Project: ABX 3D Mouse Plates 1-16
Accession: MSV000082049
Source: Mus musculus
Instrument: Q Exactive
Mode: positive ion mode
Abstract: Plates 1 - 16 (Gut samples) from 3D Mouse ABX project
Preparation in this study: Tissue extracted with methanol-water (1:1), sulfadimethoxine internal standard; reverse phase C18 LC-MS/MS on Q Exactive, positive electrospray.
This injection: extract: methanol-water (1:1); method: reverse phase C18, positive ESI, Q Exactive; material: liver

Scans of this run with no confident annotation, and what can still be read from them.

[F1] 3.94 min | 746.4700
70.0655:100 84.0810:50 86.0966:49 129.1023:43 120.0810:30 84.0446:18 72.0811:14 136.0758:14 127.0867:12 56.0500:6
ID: Small ions: 120.0810 C8H10N+, 86.0966 C5H12N+, 84.0810 C5H10N+, 84.0446 C4H6NO+, 72.0811 C4H10N+, 70.0655 C4H8N+, 56.0500 C3H6N+. Commonly read as 120.0810 (phenylalanine immonium), 86.0966 (leucine or isoleucine immonium), 84.0810 (lysine or pipecolate immonium), though other structures fit.

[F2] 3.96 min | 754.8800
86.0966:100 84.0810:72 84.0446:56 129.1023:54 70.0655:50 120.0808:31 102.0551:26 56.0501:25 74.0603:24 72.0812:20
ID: Small ions: 120.0808 C8H10N+, 102.0551 C4H8NO2+, 86.0966 C5H12N+, 84.0810 C5H10N+, 84.0446 C4H6NO+, 74.0603 C3H8NO+, 72.0812 C4H10N+, 70.0655 C4H8N+, 56.0501 C3H6N+. Commonly read as 120.0808 (phenylalanine immonium), 86.0966 (leucine or isoleucine immonium), 84.0810 (lysine or pipecolate immonium), though other structures fit.

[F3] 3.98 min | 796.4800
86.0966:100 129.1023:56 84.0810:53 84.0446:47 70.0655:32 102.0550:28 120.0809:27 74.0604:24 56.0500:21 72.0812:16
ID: Small ions: 120.0809 C8H10N+, 102.0550 C4H8NO2+, 86.0966 C5H12N+, 84.0810 C5H10N+, 84.0446 C4H6NO+, 74.0604 C3H8NO+, 72.0812 C4H10N+, 70.0655 C4H8N+, 56.0500 C3H6N+. Commonly read as 120.0809 (phenylalanine immonium), 86.0966 (leucine or isoleucine immonium), 84.0810 (lysine or pipecolate immonium), though other structures fit.

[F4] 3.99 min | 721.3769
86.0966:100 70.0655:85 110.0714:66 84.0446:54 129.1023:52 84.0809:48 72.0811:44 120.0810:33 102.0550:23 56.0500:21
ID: Small ions: 120.0810 C8H10N+, 110.0714 C5H8N3+, 102.0550 C4H8NO2+, 86.0966 C5H12N+, 84.0809 C5H10N+, 84.0446 C4H6NO+, 72.0811 C4H10N+, 70.0655 C4H8N+, 56.0500 C3H6N+. Commonly read as 120.0810 (phenylalanine immonium), 110.0714 (histidine immonium), 86.0966 (leucine or isoleucine immonium), though other structures fit.

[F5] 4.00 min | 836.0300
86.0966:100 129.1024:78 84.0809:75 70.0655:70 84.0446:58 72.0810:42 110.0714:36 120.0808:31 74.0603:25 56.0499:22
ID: Small ions: 129.1024 C6H13N2O+, 120.0808 C8H10N+, 86.0966 C5H12N+, 84.0809 C5H10N+, 84.0446 C4H6NO+, 74.0603 C3H8NO+, 72.0810 C4H10N+, 70.0655 C4H8N+, 56.0499 C3H6N+. Commonly read as 120.0808 (phenylalanine immonium), 86.0966 (leucine or isoleucine immonium), 84.0809 (lysine or pipecolate immonium), though other structures fit.

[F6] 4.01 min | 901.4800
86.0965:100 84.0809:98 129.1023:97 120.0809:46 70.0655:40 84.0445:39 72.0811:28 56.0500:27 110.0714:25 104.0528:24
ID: Best ion formula, uncertain: C42H70KN8O11+. This ion alone may not settle the call.
Fragment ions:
56.0500: C3H6N+
70.0655: C4H8N+
72.0811: C4H10N+
84.0445: C4H6NO+
84.0809: C5H10N+
86.0965: C5H12N+
110.0714: C5H8N3+
120.0809: C8H10N+
129.1023: C6H13N2O+

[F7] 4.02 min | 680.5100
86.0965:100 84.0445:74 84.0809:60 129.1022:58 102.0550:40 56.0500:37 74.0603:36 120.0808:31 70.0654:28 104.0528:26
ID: Small ions: 120.0808 C8H10N+, 102.0550 C4H8NO2+, 86.0965 C5H12N+, 84.0809 C5H10N+, 84.0445 C4H6NO+, 74.0603 C3H8NO+, 70.0654 C4H8N+, 56.0500 C3H6N+. Commonly read as 120.0808 (phenylalanine immonium), 86.0965 (leucine or isoleucine immonium), 84.0809 (lysine or pipecolate immonium), though other structures fit.

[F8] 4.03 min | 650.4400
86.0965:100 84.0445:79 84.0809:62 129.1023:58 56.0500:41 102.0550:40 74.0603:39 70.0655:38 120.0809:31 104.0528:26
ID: Small ions: 120.0809 C8H10N+, 102.0550 C4H8NO2+, 86.0965 C5H12N+, 84.0809 C5H10N+, 84.0445 C4H6NO+, 74.0603 C3H8NO+, 70.0655 C4H8N+, 56.0500 C3H6N+. Commonly read as 120.0809 (phenylalanine immonium), 86.0965 (leucine or isoleucine immonium), 84.0809 (lysine or pipecolate immonium), though other structures fit.

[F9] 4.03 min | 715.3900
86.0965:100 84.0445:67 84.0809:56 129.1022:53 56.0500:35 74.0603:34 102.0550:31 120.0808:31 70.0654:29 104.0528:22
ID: Small ions: 120.0808 C8H10N+, 102.0550 C4H8NO2+, 86.0965 C5H12N+, 84.0809 C5H10N+, 84.0445 C4H6NO+, 74.0603 C3H8NO+, 70.0654 C4H8N+, 56.0500 C3H6N+. Commonly read as 120.0808 (phenylalanine immonium), 86.0965 (leucine or isoleucine immonium), 84.0809 (lysine or pipecolate immonium), though other structures fit.

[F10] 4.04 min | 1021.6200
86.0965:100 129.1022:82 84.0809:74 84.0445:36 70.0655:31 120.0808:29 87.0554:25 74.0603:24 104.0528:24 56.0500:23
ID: Small ions: 120.0808 C8H10N+, 87.0554 C3H7N2O+, 86.0965 C5H12N+, 84.0809 C5H10N+, 84.0445 C4H6NO+, 74.0603 C3H8NO+, 70.0655 C4H8N+, 56.0500 C3H6N+. Commonly read as 120.0808 (phenylalanine immonium), 86.0965 (leucine or isoleucine immonium), 84.0809 (lysine or pipecolate immonium), though other structures fit.

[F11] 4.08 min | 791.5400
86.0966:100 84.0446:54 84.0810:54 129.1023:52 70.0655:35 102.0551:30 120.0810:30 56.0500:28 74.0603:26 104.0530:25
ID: Small ions: 120.0810 C8H10N+, 102.0551 C4H8NO2+, 86.0966 C5H12N+, 84.0810 C5H10N+, 84.0446 C4H6NO+, 74.0603 C3H8NO+, 70.0655 C4H8N+, 56.0500 C3H6N+. Commonly read as 120.0810 (phenylalanine immonium), 86.0966 (leucine or isoleucine immonium), 84.0810 (lysine or pipecolate immonium), though other structures fit.

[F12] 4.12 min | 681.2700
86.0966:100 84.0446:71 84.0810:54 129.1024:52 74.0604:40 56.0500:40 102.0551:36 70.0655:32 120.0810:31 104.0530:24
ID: Small ions: 129.1024 C6H13N2O+, 120.0810 C8H10N+, 102.0551 C4H8NO2+, 86.0966 C5H12N+, 84.0810 C5H10N+, 84.0446 C4H6NO+, 74.0604 C3H8NO+, 70.0655 C4H8N+, 56.0500 C3H6N+. Commonly read as 120.0810 (phenylalanine immonium), 86.0966 (leucine or isoleucine immonium), 84.0810 (lysine or pipecolate immonium), though other structures fit.

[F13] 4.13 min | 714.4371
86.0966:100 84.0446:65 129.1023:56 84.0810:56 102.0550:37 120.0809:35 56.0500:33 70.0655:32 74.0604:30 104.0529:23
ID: Small ions: 120.0809 C8H10N+, 102.0550 C4H8NO2+, 86.0966 C5H12N+, 84.0810 C5H10N+, 84.0446 C4H6NO+, 74.0604 C3H8NO+, 70.0655 C4H8N+, 56.0500 C3H6N+. Commonly read as 120.0809 (phenylalanine immonium), 86.0966 (leucine or isoleucine immonium), 84.0810 (lysine or pipecolate immonium), though other structures fit.

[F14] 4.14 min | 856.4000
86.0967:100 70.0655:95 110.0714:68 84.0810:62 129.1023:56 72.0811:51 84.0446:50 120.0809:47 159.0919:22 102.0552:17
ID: Small ions: 159.0919 C10H11N2+, 120.0809 C8H10N+, 102.0552 C4H8NO2+, 86.0967 C5H12N+, 84.0810 C5H10N+, 84.0446 C4H6NO+, 72.0811 C4H10N+, 70.0655 C4H8N+. Commonly read as 159.0919 (tryptophan immonium), 120.0809 (phenylalanine immonium), 86.0967 (leucine or isoleucine immonium), though other structures fit.

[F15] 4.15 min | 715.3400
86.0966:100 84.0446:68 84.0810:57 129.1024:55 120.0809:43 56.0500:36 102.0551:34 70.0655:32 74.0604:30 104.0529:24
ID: Small ions: 120.0809 C8H10N+, 102.0551 C4H8NO2+, 86.0966 C5H12N+, 84.0810 C5H10N+, 84.0446 C4H6NO+, 74.0604 C3H8NO+, 70.0655 C4H8N+, 56.0500 C3H6N+. Commonly read as 120.0809 (phenylalanine immonium), 86.0966 (leucine or isoleucine immonium), 84.0810 (lysine or pipecolate immonium), though other structures fit.

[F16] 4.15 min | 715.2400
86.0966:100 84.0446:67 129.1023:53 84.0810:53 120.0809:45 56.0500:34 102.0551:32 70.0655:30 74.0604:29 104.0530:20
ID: Small ions: 120.0809 C8H10N+, 102.0551 C4H8NO2+, 86.0966 C5H12N+, 84.0810 C5H10N+, 84.0446 C4H6NO+, 74.0604 C3H8NO+, 70.0655 C4H8N+, 56.0500 C3H6N+. Commonly read as 120.0809 (phenylalanine immonium), 86.0966 (leucine or isoleucine immonium), 84.0810 (lysine or pipecolate immonium), though other structures fit.

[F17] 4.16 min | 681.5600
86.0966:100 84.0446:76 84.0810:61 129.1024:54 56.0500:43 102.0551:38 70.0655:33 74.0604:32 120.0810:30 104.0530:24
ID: Small ions: 129.1024 C6H13N2O+, 120.0810 C8H10N+, 102.0551 C4H8NO2+, 86.0966 C5H12N+, 84.0810 C5H10N+, 84.0446 C4H6NO+, 74.0604 C3H8NO+, 70.0655 C4H8N+, 56.0500 C3H6N+. Commonly read as 120.0810 (phenylalanine immonium), 86.0966 (leucine or isoleucine immonium), 84.0810 (lysine or pipecolate immonium), though other structures fit. Ranked ion formulas (unconfirmed): C40H77N2O4S+ (score 0.13, explains 97%).

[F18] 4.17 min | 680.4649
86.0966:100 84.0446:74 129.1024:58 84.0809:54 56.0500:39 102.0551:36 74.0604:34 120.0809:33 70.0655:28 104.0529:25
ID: Small ions: 129.1024 C6H13N2O+, 120.0809 C8H10N+, 102.0551 C4H8NO2+, 86.0966 C5H12N+, 84.0809 C5H10N+, 84.0446 C4H6NO+, 74.0604 C3H8NO+, 70.0655 C4H8N+, 56.0500 C3H6N+. Commonly read as 120.0809 (phenylalanine immonium), 86.0966 (leucine or isoleucine immonium), 84.0809 (lysine or pipecolate immonium), though other structures fit.

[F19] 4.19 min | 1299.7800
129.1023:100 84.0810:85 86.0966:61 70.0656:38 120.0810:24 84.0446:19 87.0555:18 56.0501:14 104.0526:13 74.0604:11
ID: Small ions: 120.0810 C8H10N+, 87.0555 C3H7N2O+, 86.0966 C5H12N+, 84.0810 C5H10N+, 84.0446 C4H6NO+, 74.0604 C3H8NO+, 70.0656 C4H8N+, 56.0501 C3H6N+. Commonly read as 120.0810 (phenylalanine immonium), 86.0966 (leucine or isoleucine immonium), 84.0810 (lysine or pipecolate immonium), though other structures fit.

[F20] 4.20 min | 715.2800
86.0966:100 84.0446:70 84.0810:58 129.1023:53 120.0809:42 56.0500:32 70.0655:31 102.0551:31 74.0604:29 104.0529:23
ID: Small ions: 120.0809 C8H10N+, 102.0551 C4H8NO2+, 86.0966 C5H12N+, 84.0810 C5H10N+, 84.0446 C4H6NO+, 74.0604 C3H8NO+, 70.0655 C4H8N+, 56.0500 C3H6N+. Commonly read as 120.0809 (phenylalanine immonium), 86.0966 (leucine or isoleucine immonium), 84.0810 (lysine or pipecolate immonium), though other structures fit.

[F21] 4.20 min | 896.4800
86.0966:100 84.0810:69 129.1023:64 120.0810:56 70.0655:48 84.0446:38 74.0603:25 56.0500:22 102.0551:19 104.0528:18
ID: Small ions: 120.0810 C8H10N+, 102.0551 C4H8NO2+, 86.0966 C5H12N+, 84.0810 C5H10N+, 84.0446 C4H6NO+, 74.0603 C3H8NO+, 70.0655 C4H8N+, 56.0500 C3H6N+. Commonly read as 120.0810 (phenylalanine immonium), 86.0966 (leucine or isoleucine immonium), 84.0810 (lysine or pipecolate immonium), though other structures fit.

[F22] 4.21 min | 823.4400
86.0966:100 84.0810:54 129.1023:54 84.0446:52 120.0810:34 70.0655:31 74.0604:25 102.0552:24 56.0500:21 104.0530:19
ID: Small ions: 120.0810 C8H10N+, 102.0552 C4H8NO2+, 86.0966 C5H12N+, 84.0810 C5H10N+, 84.0446 C4H6NO+, 74.0604 C3H8NO+, 70.0655 C4H8N+, 56.0500 C3H6N+. Commonly read as 120.0810 (phenylalanine immonium), 86.0966 (leucine or isoleucine immonium), 84.0810 (lysine or pipecolate immonium), though other structures fit.

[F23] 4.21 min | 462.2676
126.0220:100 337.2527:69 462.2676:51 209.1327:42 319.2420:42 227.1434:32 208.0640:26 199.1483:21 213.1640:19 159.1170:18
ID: Best ion formula, uncertain: C26H40NO4S+.
Fragment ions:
126.0220: C2H8NO3S+
159.1170: C12H15+
199.1483: C15H19+
208.0640: C7H14NO4S+
209.1327: C16H17+
213.1640: C16H21+
227.1434: C16H19O+
319.2420: C24H31+
337.2527: C24H33O+
462.2676: C26H40NO4S+ precursor

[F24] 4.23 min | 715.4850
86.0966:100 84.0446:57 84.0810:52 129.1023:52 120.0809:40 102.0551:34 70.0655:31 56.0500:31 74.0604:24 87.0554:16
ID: Small ions: 120.0809 C8H10N+, 102.0551 C4H8NO2+, 87.0554 C3H7N2O+, 86.0966 C5H12N+, 84.0810 C5H10N+, 84.0446 C4H6NO+, 74.0604 C3H8NO+, 70.0655 C4H8N+, 56.0500 C3H6N+. Commonly read as 120.0809 (phenylalanine immonium), 86.0966 (leucine or isoleucine immonium), 84.0810 (lysine or pipecolate immonium), though other structures fit.

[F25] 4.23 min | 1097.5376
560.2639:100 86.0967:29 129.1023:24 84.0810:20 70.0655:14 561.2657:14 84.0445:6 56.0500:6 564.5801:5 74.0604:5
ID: Small ions: 86.0967 C5H12N+, 84.0810 C5H10N+, 84.0445 C4H6NO+, 70.0655 C4H8N+, 56.0500 C3H6N+. Commonly read as 86.0967 (leucine or isoleucine immonium), 84.0810 (lysine or pipecolate immonium), though other structures fit.

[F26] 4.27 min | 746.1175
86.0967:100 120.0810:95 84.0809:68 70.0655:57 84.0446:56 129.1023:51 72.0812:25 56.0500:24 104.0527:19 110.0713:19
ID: Small ions: 120.0810 C8H10N+, 110.0713 C5H8N3+, 86.0967 C5H12N+, 84.0809 C5H10N+, 84.0446 C4H6NO+, 72.0812 C4H10N+, 70.0655 C4H8N+, 56.0500 C3H6N+. Commonly read as 120.0810 (phenylalanine immonium), 110.0713 (histidine immonium), 86.0967 (leucine or isoleucine immonium), though other structures fit.

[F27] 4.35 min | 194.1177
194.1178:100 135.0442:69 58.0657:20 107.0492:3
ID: Tentatively (4-carboxyphenyl)methyl-trimethylazanium, C[N+](C)(C)Cc1ccc(C(=O)O)cc1 (C11H16NO2, [M]+).
Ranked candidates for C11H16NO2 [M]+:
(4-carboxyphenyl)methyl-trimethylazanium, C[N+](C)(C)Cc1ccc(C(=O)O)cc1 58%
(3-carboxyphenyl)methyl-trimethylazanium, C[N+](C)(C)Cc1cccc(C(=O)O)c1 6%
something else 36%
Fragment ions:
58.0657: C3H8N+
107.0492: C7H7O+
135.0442: C8H7O2+
194.1178: C11H16NO2+ precursor

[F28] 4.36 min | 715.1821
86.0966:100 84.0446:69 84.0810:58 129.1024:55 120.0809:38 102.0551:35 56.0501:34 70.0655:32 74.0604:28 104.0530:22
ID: Small ions: 129.1024 C6H13N2O+, 120.0809 C8H10N+, 102.0551 C4H8NO2+, 86.0966 C5H12N+, 84.0810 C5H10N+, 84.0446 C4H6NO+, 74.0604 C3H8NO+, 70.0655 C4H8N+, 56.0501 C3H6N+. Commonly read as 120.0809 (phenylalanine immonium), 86.0966 (leucine or isoleucine immonium), 84.0810 (lysine or pipecolate immonium), though other structures fit.

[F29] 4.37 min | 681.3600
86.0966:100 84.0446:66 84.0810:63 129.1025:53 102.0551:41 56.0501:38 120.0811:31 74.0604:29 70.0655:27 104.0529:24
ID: Small ions: 129.1025 C6H13N2O+, 120.0811 C8H10N+, 102.0551 C4H8NO2+, 86.0966 C5H12N+, 84.0810 C5H10N+, 84.0446 C4H6NO+, 74.0604 C3H8NO+, 70.0655 C4H8N+, 56.0501 C3H6N+. Commonly read as 120.0811 (phenylalanine immonium), 86.0966 (leucine or isoleucine immonium), 84.0810 (lysine or pipecolate immonium), though other structures fit.

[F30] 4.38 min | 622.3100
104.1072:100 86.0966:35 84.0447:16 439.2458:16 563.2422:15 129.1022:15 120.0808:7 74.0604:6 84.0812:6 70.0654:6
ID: Tentatively the lipid PC 22:5;O (C30H50NO9P, [M+Na]+).
Fragment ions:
70.0654: C4H8N+
74.0604: C3H8NO+
84.0447: C4H6NO+
84.0812: C5H10N+
86.0966: C5H12N+
104.1072: C5H14NO+
120.0808: C8H10N+
